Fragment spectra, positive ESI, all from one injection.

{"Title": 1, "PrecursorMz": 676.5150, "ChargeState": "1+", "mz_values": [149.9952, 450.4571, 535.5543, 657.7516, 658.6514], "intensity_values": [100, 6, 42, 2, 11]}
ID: Reads as inorganic or metal-containing ion. This scan alone may not settle the call. Observed at 20.5 min.

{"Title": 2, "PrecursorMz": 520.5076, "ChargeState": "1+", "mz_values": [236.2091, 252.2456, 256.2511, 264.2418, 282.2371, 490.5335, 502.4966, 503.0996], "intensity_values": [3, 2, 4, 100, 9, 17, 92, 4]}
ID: Mass differences fit H2O to 502.4966. Best ion formula, uncertain: C34H66NO2+. This scan alone may not settle the call. Some main peaks are unassigned, so the spectrum may be mixed. Observed at 21.2 min.

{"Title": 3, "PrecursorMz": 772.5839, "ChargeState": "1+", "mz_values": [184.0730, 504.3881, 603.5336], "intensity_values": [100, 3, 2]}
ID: Ion C43H83NO8P+, likely [M+H]+ of C43H82NO8P; structure open. Likely class: Glycerophospholipids. Observed at 21.0 min.

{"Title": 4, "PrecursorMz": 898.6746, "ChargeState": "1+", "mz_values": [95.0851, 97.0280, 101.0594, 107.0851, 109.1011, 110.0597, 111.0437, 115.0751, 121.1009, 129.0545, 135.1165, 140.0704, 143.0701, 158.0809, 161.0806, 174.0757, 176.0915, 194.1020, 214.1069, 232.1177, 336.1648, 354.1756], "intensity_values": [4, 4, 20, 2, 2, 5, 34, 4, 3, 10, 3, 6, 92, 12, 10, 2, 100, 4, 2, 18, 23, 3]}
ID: Fragments with one fitting formula: 161.0806 C7H13O4+, 158.0809 C7H12NO3+, 143.0701 C7H11O3+, 111.0437 C6H7O2+, 101.0594 C5H9O2+. Observed at 20.5 min.

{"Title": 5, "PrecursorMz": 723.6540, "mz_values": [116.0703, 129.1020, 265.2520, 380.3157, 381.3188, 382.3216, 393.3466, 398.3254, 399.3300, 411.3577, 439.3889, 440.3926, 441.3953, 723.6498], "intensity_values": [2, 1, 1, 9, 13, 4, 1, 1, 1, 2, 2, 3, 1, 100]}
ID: Fragments with one fitting formula: 129.1020 C6H13N2O+, 116.0703 C5H10NO2+. Observed at 21.2 min.

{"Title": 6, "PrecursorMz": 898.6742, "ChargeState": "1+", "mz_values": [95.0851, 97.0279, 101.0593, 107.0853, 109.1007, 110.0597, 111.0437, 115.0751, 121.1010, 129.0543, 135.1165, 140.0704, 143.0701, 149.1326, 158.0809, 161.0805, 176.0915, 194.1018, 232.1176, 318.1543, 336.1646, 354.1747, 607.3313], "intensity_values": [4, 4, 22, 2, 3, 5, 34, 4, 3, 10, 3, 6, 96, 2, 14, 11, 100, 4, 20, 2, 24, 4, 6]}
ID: Fragments with one fitting formula: 161.0805 C7H13O4+, 158.0809 C7H12NO3+, 143.0701 C7H11O3+, 111.0437 C6H7O2+, 101.0593 C5H9O2+. Observed at 20.6 min.

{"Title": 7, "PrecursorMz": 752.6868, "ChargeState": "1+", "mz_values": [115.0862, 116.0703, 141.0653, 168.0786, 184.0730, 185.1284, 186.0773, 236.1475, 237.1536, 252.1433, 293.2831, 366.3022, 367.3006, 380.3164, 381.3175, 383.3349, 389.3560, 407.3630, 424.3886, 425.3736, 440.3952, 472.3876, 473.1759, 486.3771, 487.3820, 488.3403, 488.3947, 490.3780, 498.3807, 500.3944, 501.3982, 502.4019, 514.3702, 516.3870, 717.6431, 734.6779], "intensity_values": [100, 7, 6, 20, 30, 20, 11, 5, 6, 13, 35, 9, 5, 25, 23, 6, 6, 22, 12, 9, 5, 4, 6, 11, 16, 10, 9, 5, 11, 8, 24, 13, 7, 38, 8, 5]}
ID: Fragments with one fitting formula: 141.0653 C6H9N2O2+, 116.0703 C5H10NO2+, 115.0862 C5H11N2O+. Observed at 20.6 min.

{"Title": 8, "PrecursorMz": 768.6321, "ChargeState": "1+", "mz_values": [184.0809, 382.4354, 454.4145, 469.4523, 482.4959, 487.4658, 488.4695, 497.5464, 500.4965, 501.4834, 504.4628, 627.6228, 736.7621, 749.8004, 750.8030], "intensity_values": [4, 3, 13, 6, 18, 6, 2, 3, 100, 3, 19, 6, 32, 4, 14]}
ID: Best ion formula, uncertain: C45H86NO8+. This scan alone may not settle the call. Observed at 20.7 min.

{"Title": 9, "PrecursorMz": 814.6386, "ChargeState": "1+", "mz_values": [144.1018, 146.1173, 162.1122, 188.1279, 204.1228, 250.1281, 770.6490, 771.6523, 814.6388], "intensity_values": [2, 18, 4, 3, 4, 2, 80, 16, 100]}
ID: Mass differences fit CO2 to 770.6490. Fragments with one fitting formula: 162.1122 C7H16NO3+, 146.1173 C7H16NO2+. Observed at 20.8 min.

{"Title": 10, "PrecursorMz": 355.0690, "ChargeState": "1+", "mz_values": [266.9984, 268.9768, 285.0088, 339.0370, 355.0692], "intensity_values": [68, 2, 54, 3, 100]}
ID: Reads as siloxane background ion. Observed at 21.0 min.

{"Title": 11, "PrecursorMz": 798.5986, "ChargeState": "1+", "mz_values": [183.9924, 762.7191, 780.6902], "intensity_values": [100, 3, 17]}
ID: Best ion formula, uncertain: C45H85NO8P+. Observed at 20.8 min.

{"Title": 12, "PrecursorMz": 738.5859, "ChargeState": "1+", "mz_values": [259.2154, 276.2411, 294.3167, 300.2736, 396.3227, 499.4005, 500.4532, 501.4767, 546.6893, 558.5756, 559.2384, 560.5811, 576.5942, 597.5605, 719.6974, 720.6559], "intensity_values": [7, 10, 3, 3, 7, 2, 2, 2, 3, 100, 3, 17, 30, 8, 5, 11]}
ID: Composition C43H80NO8+; not identified further. This scan alone may not settle the call. Observed at 20.7 min.

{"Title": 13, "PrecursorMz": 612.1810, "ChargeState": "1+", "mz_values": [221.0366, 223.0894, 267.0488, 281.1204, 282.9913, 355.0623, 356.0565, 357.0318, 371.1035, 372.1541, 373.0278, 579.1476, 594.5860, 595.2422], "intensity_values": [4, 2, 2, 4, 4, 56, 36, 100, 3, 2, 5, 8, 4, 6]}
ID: Reads as siloxane background ion. This scan alone may not settle the call. Observed at 21.1 min.

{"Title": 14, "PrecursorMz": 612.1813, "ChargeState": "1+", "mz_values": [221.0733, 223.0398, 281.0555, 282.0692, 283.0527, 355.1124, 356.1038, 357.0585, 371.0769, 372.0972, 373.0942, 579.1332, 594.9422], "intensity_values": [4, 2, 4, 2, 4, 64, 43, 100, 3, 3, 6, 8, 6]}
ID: Reads as siloxane background ion. This scan alone may not settle the call. Observed at 20.8 min.

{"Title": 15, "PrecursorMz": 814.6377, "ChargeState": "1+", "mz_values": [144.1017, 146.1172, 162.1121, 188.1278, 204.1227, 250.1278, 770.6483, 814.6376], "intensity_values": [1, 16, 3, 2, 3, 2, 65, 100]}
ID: Mass differences fit CO2 to 770.6483. Fragments with one fitting formula: 146.1172 C7H16NO2+. Observed at 21.0 min.

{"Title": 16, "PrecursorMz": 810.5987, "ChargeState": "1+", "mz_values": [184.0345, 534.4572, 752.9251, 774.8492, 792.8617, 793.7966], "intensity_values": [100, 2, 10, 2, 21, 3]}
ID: Best ion formula, uncertain: C46H85NO8P+. Observed at 20.6 min.

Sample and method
Source given for the study: soil microbial community
MS platform: LTQ Orbitrap Velos Pro
Run details: material: arid grassland soil; method: LC-MS/MS positive mode, reversed-phase lipidomics; treatment: rewetting with water to 19% gravimetric water; time: 20 min after wet-up
Project: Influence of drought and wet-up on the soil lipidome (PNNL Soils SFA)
